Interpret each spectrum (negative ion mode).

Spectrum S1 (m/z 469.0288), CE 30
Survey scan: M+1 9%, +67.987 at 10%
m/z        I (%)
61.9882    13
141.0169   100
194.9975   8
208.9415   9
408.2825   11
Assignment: Probably not a sample metabolite as such: salt cluster ion, C12H18O12Na5-. A better scan would help confirm this. Estimated probability 0.90. tR 1408 s.

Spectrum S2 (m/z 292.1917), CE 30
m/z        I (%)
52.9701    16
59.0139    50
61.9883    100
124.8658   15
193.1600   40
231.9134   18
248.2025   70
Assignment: Ion formula probably C17H26NO3-. Another ion of the same compound would help confirm this. Estimated probability 0.89. The spectrum may be mixed. tR 1408 s.
Peaks:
248.2025 C16H26NO-
193.1600 C13H21O-
59.0139 C2H3O2-

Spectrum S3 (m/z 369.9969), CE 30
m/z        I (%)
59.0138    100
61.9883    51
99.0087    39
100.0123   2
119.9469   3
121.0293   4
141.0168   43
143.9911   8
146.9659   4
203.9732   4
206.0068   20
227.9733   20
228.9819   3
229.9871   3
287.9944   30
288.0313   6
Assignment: Probably not a sample metabolite as such: magnesium adduct ion, MgC16H9NO6Cl-. Estimated probability 0.51. The spectrum may be mixed. tR 1408 s.

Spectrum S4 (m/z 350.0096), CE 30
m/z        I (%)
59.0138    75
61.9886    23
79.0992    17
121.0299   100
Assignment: Composition C13H10N3O5P2-; not identified further. A better scan would help confirm this. Estimated probability 0.94. tR 1408 s.
Peaks:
121.0299 C7H5O2-
59.0138 C2H3O2-

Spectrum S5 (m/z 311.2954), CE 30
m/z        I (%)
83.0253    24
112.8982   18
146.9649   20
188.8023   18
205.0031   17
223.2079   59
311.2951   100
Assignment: Composition C20H39O2-; not identified further. The spectrum may be mixed. tR 1408 s.

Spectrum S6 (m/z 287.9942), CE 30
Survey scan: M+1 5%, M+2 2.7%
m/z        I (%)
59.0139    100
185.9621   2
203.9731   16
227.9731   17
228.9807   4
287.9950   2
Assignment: Candidate ion formulas, none certain: C8H8N3O5P2- 0.67. The first would be C8H9N3O5P2 as [M-H]-. If C8H8N3O5P2-: assigned ions: 227.9731 C6H4N3O3P2-, 203.9731 C4H4N3O3P2-, 59.0139 C2H3O2-. Mass differences fit C2H4O2 to 227.9731. tR 1409 s.

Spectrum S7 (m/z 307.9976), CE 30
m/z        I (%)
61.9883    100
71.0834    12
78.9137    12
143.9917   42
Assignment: Probably not a sample metabolite as such: salt cluster ion, C6H9NO9Na3-. A better scan would help confirm this. Estimated probability 0.93. tR 1409 s.

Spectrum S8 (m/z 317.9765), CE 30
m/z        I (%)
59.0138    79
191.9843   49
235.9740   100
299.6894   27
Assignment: Probably not a sample metabolite as such: salt cluster ion, C6H11NO8PNaK-. A better scan would help confirm this. Estimated probability 0.93. tR 1409 s.

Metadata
Source: Caenorhabditis elegans
Mass spectrometer: Thermo Orbitrap ID-X Tribrid
Study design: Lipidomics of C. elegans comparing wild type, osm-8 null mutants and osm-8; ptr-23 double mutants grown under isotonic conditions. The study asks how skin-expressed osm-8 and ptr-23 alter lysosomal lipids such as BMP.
Run details: method: negative mode lipidomics, C18; medium: NGM plates with OP50, 51 mM NaCl; material: whole worms (day 1 adults); time: day 1 adult; genotype: wild type
Title: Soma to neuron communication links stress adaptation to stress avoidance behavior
